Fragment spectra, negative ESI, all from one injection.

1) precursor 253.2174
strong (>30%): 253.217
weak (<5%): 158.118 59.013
Tentative composition C16H29O2-. This scan alone may not settle the call. Observed at 701 s. CE 40.

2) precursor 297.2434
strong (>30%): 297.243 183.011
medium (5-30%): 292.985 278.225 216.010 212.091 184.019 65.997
Composition C18H33O3-; not identified further. This scan alone may not settle the call. The spectrum may be mixed. Observed at 701 s. CE 40.

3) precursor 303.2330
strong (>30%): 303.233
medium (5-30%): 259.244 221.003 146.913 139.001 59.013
Tentative composition C20H31O2-. Observed at 701 s. CE 40.

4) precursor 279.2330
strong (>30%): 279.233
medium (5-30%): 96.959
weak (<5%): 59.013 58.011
Composition C18H31O2-; not identified further. This scan alone may not settle the call. Observed at 702 s. CE 40.

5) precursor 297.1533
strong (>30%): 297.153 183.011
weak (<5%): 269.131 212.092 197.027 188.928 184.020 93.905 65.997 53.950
Reads as metal adduct ion. Observed at 702 s. CE 40.

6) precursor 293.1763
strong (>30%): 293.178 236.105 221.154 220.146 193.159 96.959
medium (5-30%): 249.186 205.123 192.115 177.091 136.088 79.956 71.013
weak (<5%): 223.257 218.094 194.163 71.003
Candidate ion formulas, none certain: C17H25O4- 0.91. If C17H25O4-: fragments: 249.186 C16H25O2-, 221.154 C14H21O2-, 205.123 C13H17O2-, 193.159 C13H21O-, 177.091 C11H13O2-, 71.013 C3H3O2-. Mass differences fit CO2 to 249.186. Observed at 702 s. CE 40.

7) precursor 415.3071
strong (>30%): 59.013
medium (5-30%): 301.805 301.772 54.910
Tentative composition C23H43O6-. This scan alone may not settle the call. Observed at 702 s. CE 40.

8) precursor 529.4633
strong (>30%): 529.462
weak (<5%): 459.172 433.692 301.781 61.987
Tentative composition C35H61O3-. This scan alone may not settle the call. Observed at 703 s. CE 40.

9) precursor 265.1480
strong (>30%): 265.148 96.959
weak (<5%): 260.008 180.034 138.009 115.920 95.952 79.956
Composition C12H25O4S-; not identified further. This scan alone may not settle the call. Observed at 703 s. CE 40.

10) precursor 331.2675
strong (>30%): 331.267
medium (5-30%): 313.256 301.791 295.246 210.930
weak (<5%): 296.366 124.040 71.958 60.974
Tentative composition C19H39O2S-. This scan alone may not settle the call. Observed at 703 s. CE 40.

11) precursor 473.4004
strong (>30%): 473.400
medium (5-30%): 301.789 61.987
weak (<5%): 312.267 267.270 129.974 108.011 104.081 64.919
Tentative composition C31H53O3-. This scan alone may not settle the call. Observed at 705 s. CE 40.

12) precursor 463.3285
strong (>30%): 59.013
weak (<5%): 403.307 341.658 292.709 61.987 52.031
Tentative composition C24H47O8-. This scan alone may not settle the call. Observed at 705 s. CE 40.

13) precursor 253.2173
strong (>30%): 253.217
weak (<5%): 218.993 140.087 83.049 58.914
Tentative composition C16H29O2-. This scan alone may not settle the call. Observed at 705 s. CE 40.

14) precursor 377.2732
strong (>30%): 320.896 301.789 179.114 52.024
Tentative composition C20H41O4S-. This ion alone may not settle the call. Some main peaks are unassigned, so the spectrum may be mixed. Observed at 705 s. CE 40.

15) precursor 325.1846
strong (>30%): 325.184 [C18H29O3S- (precursor)] 183.011 [C8H7O3S- (C10H22 lost)]
medium (5-30%): 61.987
weak (<5%): 304.168 301.810 301.773 271.197 216.010 197.027 [C9H9O3S- (C9H20 lost)] 184.019 170.004 96.959 79.956 62.899 61.990
Composition C18H29O3S-; not identified further. This scan alone may not settle the call. Observed at 705 s. CE 40.

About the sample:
Sample origin: Homo sapiens; Rickettsia parkeri
Acquired on: Thermo Q Exactive HF hybrid Orbitrap
Preparation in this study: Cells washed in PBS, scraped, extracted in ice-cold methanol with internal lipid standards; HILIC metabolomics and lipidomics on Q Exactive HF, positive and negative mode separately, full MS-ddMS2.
This injection: treatment: Rickettsia parkeri infection; strain: A549; material: A549 cells; time: 4 days
Dataset: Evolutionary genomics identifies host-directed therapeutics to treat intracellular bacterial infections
